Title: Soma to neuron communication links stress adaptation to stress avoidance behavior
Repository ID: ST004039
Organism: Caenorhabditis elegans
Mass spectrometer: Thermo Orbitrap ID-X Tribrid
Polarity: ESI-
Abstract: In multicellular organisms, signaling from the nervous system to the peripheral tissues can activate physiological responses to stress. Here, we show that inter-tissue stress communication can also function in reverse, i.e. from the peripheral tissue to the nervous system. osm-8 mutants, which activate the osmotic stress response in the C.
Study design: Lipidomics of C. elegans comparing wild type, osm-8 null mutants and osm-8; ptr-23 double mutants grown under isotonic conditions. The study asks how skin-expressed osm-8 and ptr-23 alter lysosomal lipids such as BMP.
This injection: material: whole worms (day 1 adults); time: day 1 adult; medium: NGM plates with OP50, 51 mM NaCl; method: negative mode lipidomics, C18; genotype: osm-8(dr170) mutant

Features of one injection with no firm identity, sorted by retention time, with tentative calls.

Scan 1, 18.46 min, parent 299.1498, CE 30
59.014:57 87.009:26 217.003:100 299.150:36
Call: Ion formula probably C15H23O6-. Another ion of the same compound would help confirm this. The spectrum may be mixed.

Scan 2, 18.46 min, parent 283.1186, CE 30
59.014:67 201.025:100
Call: Ion formula probably C14H19O6-. Another ion of the same compound would help confirm this. The spectrum may be mixed.

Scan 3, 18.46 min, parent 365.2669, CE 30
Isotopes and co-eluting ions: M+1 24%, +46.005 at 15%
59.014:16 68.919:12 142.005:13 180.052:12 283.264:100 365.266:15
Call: Ranked ion formulas (unconfirmed): C20H36F3O2- (57% of fragment height). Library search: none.

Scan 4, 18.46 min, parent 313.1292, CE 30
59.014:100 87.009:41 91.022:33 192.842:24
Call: Ion formula probably C15H21O7-. Another ion of the same compound would help confirm this. The spectrum may be mixed.
Assigned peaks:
  87.009 = C3H3O3-
  59.014 = C2H3O2-

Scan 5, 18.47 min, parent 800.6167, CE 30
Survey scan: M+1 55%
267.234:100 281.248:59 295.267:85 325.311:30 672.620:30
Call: Ion formula probably C45H87NO8P-.

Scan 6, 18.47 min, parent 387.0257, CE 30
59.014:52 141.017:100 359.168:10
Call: Likely salt cluster ion: C10H15O10Na4-. This scan alone may not settle the call. The spectrum may be mixed.

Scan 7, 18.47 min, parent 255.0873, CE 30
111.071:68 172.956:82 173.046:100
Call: Ion formula probably C12H15O6-. This scan alone may not settle the call. The spectrum may be mixed.

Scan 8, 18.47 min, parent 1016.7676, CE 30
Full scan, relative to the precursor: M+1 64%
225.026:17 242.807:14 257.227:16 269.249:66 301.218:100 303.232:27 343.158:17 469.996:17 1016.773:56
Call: Tentatively CCC=CCC=CCC=CCC=CCC=CCCCC(=O)OC(COC(=O)CCCCCCCCCCCCCCCC)COP(=O)(O)OCCNC(=O)CCCCCCCCCCCCCCCCC or a related isomer (C60H108NO9P, [M-H]-).
Structure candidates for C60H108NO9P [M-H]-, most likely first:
  CCC=CCC=CCC=CCC=CCC=CCCCC(=O)OC(COC(=O)CCCCCCCCCCCCCCCC)COP(=O)(O)OCCNC(=O)CCCCCCCCCCCCCCCCC (37%)
  CCC=CCC=CCC=CCC=CCC=CCCCC(=O)OCC(COP(=O)(O)OCCNC(=O)CCCCCCCCCCCCCCCCC)OC(=O)CCCCCCCCCCCCCCCC (17%)
  CCC=CCC=CCC=CCC=CCC=CCCCC(=O)OCC(COP(=O)(O)OCCNC(=O)CCCCCCCCCCCCCCC)OC(=O)CCCCCCCCCCCCCCCCCC (5%)
  CCC=CCC=CCC=CCC=CCC=CCCCC(=O)OCC(COP(=O)(O)OCCNC(=O)CCCCCCCCCCCCC)OC(=O)CCCCCCCCCCCCCCCCCCCC (4%)
  something else (37%)
Assigned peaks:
  1016.773 = precursor
  343.158 = C23H21NO2-•
  303.232 = C20H31O2-
  301.218 = C20H29O2-
  269.249 = C17H33O2-
  257.227 = C19H29-

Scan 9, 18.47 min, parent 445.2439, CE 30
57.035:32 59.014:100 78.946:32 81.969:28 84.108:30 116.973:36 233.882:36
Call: Ion formula probably C22H37O9-. This scan alone may not settle the call. Much of the strong signal is not assigned to this ion. The spectrum may be mixed.

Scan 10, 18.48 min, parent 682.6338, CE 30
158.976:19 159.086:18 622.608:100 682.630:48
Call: Ion formula probably C42H84NO5-. Much of the strong signal is not assigned to this ion. The spectrum may be mixed.

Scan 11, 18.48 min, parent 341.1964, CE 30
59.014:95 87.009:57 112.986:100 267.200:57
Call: Ion formula probably C18H29O6-. The spectrum may be mixed.

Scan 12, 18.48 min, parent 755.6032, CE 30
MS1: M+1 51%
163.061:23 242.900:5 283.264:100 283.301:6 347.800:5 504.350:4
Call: Ion formula probably C44H83O9-. This scan alone may not settle the call.
Assigned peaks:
  283.301 = C19H39O-
  283.264 = C18H35O2-
  163.061 = C6H11O5-

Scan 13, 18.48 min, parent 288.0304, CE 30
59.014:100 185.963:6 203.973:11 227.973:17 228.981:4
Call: Ranked ion formulas (unconfirmed): C7H15NO7PS- (82% of fragment height). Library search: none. The spectrum may be mixed.

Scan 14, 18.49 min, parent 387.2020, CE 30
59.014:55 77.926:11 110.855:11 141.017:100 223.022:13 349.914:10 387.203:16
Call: Ion formula probably C19H31O8-. This scan alone may not settle the call. Much of the strong signal is not assigned to this ion. The spectrum may be mixed.

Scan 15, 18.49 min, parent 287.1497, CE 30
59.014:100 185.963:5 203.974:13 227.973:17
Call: Ion formula probably C14H23O6-. The spectrum may be mixed.
Assigned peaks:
  59.014 = C2H3O2-

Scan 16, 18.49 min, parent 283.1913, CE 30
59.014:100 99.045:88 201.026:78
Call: Ion formula probably C16H27O4-. Another ion of the same compound would help confirm this. The spectrum may be mixed.
Assigned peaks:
  99.045 = C5H7O2-
  59.014 = C2H3O2-

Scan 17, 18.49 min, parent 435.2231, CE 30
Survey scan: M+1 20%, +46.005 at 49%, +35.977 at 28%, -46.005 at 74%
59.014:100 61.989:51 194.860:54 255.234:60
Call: Ion formula probably C20H35O10-. This scan alone may not settle the call.
Assigned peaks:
  255.234 = C16H31O2-
  59.014 = C2H3O2-

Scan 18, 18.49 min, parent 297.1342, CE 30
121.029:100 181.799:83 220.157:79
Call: Ion formula probably C15H21O6-. This scan alone may not settle the call. The spectrum may be mixed.

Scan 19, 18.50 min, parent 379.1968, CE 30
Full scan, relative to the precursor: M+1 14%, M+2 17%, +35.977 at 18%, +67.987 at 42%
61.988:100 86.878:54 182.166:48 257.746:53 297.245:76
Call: Ion formula probably C17H31O9-. Another ion of the same compound would help confirm this. Much of the strong signal is not assigned to this ion.

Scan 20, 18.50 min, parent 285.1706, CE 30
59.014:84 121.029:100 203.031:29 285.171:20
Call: Ion formula probably C15H25O5-. The spectrum may be mixed.
Assigned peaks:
  285.171 = precursor
  121.029 = C7H5O2-
  59.014 = C2H3O2-

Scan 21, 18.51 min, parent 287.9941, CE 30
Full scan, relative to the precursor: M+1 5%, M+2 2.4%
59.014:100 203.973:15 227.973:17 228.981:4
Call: Precursor loses C2H4O2 to 227.973. Ranked ion formulas (unconfirmed): C8H8N3O5P2- (100% of fragment height); C6H11NO8PS- (100% of fragment height). The first would be C8H9N3O5P2 as [M-H]-. If C8H8N3O5P2-: main product ions: 227.973 C6H4N3O3P2-, 203.973 C4H4N3O3P2-, 59.014 C2H3O2-. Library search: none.

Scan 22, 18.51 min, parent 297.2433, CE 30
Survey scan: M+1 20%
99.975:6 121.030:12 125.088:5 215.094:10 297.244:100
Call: The ion is C18H33O3-. This scan alone may not settle the call.
